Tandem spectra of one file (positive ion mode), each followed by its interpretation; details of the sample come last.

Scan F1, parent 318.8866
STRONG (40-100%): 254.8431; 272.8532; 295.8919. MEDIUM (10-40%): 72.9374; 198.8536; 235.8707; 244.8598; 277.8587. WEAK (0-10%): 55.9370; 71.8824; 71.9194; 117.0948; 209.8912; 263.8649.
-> Reads as inorganic or metal-containing ion. Retention 12 s.

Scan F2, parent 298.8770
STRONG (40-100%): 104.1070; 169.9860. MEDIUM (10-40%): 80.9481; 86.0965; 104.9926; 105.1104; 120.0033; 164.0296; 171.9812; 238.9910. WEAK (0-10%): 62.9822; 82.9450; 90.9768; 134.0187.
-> By mass alone: 86.0965 C5H12N+. Retention 13 s.

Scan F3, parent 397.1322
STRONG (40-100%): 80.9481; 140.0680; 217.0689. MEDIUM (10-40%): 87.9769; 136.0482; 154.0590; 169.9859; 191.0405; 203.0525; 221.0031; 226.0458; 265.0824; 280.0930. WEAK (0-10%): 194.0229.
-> Precursor loses C6H12O6 to 217.0689. Retention 20 s.

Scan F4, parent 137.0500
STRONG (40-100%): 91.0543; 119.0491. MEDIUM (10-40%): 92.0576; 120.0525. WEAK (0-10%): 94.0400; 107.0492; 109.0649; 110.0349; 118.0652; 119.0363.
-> No confident match or formula. Retention 21 s.

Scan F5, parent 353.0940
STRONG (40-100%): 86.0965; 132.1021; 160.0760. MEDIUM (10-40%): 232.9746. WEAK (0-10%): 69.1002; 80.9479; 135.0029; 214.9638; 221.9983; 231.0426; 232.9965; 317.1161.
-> By mass alone: 132.1021 C6H14NO2+, 86.0965 C5H12N+. Retention 24 s.

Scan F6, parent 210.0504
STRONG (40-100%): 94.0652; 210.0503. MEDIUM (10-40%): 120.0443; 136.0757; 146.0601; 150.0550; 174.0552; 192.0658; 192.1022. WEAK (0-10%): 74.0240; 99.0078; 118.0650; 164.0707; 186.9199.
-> By mass alone: 99.0078 C4H3O3+, 74.0240 C2H4NO2+. Retention 30 s.

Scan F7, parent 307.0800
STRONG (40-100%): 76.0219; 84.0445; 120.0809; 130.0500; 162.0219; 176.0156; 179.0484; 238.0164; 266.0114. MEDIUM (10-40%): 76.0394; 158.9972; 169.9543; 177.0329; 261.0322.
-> By mass alone: 130.0500 C5H8NO3+, 120.0809 C8H10N+, 84.0445 C4H6NO+, 76.0394 C2H6NO2+. Retention 30 s.

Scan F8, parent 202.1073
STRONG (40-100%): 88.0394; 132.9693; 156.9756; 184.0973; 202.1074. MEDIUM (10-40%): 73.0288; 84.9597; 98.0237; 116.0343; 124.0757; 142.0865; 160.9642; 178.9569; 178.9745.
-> The ion is C9H16NO4+. Retention 34 s.

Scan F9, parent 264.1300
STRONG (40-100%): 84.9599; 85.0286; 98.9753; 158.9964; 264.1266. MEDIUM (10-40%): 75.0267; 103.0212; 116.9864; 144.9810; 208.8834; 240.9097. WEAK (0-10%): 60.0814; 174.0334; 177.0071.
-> By mass alone: 60.0814 C3H10N+. Retention 41 s.

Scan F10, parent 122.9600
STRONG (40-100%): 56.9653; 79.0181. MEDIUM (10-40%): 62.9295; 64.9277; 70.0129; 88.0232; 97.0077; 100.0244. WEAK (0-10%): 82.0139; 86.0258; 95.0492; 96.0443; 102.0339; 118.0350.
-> Not annotated. Retention 57 s.

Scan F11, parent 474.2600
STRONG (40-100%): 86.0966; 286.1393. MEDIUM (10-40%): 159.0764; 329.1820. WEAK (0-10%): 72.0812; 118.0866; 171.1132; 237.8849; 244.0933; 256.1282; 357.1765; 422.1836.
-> By mass alone: 171.1132 C8H15N2O2+, 159.0764 C6H11N2O3+, 118.0866 C5H12NO2+, 86.0966 C5H12N+, 72.0812 C4H10N+. Ranked ion formulas (unconfirmed): C25H36N3O6+ (score 0.46, explains 82%). Retention 122 s.

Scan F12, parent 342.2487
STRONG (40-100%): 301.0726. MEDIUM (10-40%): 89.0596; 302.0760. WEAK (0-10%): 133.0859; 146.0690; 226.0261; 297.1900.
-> Ion formula probably C15H36NO7+. Much of the strong signal is not assigned to this ion. Retention 141 s.

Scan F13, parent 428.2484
STRONG (40-100%): 89.0598 [C4H9O2+]; 99.0444 [C5H7O2+]; 133.0859 [C6H13O3+]. MEDIUM (10-40%): 69.0339 [C4H5O+]; 87.0441 [C4H7O2+]; 111.0439 [C6H7O2+]; 129.0545 [C6H9O3+]; 155.0703 [C8H11O3+]; 411.2227 [C18H35O10+ loss of NH3]. WEAK (0-10%): 70.0652; 177.1127 [C8H17O4+]; 201.7708; 217.1065 [C10H17O5+]; 261.1321.
-> C18H38NO10+; most likely C18H34O10 as [M+NH4]+. No structure assigned. Retention 144 s.
Candidates for C18H34O10 [M+NH4]+, with the chance of each: OCCOCCOCCOC1COC2C(OCCOCCOCCO)COC12 (in silico): 0.15 | other: 0.85

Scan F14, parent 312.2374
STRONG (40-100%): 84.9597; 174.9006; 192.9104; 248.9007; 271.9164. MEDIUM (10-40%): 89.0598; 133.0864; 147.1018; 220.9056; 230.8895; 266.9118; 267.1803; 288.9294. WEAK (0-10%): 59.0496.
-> Ion formula probably C14H34NO6+. This spectrum alone may not be enough to confirm it. Much of the strong signal is not assigned to this ion. Retention 147 s.

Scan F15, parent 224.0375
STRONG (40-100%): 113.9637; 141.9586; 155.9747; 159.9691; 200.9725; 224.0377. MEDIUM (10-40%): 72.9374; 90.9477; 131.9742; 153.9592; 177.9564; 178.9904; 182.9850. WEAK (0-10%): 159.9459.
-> Reads as inorganic or metal-containing ion. Retention 159 s.

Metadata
Organism: Mus musculus
Acquired on: Q Exactive
Preparation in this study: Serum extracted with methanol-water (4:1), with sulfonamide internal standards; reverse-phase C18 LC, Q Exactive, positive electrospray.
Treatment: sleep deprivation
Method: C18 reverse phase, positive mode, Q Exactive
Extract: methanol-water (4:1)
Material: serum
Strain: C57BL/6N
Title: ONR Primary - plasma
